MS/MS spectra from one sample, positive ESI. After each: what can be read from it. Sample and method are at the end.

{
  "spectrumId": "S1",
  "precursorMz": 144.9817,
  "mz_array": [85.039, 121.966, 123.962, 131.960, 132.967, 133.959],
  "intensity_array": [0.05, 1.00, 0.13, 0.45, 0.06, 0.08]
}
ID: Likely inorganic or metal-containing ion. RT = 592 s

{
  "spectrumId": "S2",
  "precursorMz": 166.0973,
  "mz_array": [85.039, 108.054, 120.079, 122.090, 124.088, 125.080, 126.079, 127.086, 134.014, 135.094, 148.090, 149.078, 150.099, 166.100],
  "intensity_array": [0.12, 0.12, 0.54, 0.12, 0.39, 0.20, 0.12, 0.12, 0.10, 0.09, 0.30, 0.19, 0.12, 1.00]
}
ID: Small ions: 85.039 C3H5N2O+. RT = 575 s

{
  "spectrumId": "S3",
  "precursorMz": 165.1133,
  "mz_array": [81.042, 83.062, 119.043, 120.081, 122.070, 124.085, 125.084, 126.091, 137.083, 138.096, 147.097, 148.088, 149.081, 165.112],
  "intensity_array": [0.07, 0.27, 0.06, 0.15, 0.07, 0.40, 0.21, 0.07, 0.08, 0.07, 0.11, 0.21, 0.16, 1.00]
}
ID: Ion formula C8H13N4+; adduct and structure open. This scan alone may not settle the call. RT = 595 s

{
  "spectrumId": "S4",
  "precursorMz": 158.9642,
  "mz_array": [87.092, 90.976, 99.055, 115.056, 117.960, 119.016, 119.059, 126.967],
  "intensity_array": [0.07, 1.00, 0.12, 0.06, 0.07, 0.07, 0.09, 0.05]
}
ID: Probably not a sample metabolite as such: salt cluster ion, C2H2O4Na3+. This scan alone may not settle the call. RT = 596 s

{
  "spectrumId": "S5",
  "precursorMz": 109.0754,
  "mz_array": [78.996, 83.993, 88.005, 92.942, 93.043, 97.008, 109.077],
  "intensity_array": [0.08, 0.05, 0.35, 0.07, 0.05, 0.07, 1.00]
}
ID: Ion formula probably C6H9N2+. This scan alone may not settle the call. RT = 581 s

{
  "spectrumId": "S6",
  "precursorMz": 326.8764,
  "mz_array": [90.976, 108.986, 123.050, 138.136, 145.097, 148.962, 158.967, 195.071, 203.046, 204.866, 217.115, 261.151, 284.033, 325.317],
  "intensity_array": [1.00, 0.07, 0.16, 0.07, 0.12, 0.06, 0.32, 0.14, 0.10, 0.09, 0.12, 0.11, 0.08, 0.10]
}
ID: Probably not a sample metabolite as such: salt cluster ion, C2H4O4Cl2F3Na3K+. This scan alone may not settle the call. RT = 594 s

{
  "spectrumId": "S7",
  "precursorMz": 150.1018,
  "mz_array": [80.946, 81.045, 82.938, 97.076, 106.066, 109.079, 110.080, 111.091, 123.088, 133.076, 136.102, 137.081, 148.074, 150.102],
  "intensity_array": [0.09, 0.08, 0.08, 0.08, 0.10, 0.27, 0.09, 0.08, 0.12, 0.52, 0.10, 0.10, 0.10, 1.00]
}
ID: Ion formula probably C8H12N3+. RT = 598 s

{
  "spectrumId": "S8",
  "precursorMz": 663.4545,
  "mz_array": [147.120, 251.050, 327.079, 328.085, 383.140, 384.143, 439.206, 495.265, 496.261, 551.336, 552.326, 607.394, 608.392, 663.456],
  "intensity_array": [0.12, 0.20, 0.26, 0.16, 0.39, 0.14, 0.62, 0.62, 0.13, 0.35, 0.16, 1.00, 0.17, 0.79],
  "assignment": ["", "", "", "", "C22H24O4P+", "", "", "C30H40O4P+ (loss of C12H24)", "", "", "", "C38H56O4P+ (loss of C4H8)", "", "precursor"]
}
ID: Ion C42H64O4P+, likely [M+H]+ of C42H63O4P; structure open. This scan alone may not settle the call. RT = 574 s

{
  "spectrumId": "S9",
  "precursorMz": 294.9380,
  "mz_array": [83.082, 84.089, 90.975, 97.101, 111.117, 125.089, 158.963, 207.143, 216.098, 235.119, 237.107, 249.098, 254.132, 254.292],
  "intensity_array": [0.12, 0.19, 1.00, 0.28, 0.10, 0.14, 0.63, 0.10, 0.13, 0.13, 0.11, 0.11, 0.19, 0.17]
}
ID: No confident match or formula. RT = 598 s

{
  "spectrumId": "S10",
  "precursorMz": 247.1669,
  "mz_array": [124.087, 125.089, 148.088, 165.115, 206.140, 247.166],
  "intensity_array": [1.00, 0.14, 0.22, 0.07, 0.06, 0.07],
  "assignment": ["C6H10N3+ (loss of C6H9N3)", "", "", "", "C10H16N5+ (loss of C2H3N)", "precursor"]
}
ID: Ion formula C12H19N6+; adduct and structure open. This scan alone may not settle the call. RT = 600 s

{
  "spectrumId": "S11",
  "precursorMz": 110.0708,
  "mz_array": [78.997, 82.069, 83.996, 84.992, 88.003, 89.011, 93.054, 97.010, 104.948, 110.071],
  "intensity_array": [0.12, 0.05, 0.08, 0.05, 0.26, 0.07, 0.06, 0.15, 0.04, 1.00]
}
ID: Ion C5H8N3+, likely [M+H]+ of C5H7N3; structure open. RT = 588 s

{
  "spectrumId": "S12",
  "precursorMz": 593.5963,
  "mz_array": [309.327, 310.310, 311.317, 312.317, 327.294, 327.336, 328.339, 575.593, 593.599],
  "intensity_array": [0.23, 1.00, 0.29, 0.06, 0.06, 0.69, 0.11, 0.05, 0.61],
  "assignment": ["C20H41N2+", "C20H40NO+", "", "", "", "C20H43N2O+", "", "", "precursor"]
}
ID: Likely CCCCCCCCCCCCCCCCCC(=O)NCCNC(=O)CCCCCCCCCCCCCCCCC or a close isomer (C38H76N2O2, [M+H]+). Class: Fatty Acyls. RT = 589 s.
Structure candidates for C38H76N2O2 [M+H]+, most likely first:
CCCCCCCCCCCCCCCCCC(=O)NCCNC(=O)CCCCCCCCCCCCCCCCC (73%)
none of these (27%)

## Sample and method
Organism listed for the study: Homo sapiens
Mass spectrometer: maXis
Run details: medium: tryptic soy broth; strain: Klebsiella oxytoca MIT 10-5243; method: C18 reverse phase, positive ESI, maXis Impact HD; setting: aerobic; material: culture supernatant; extract: SPE, 100% methanol elution
Title: HMP cultures full set
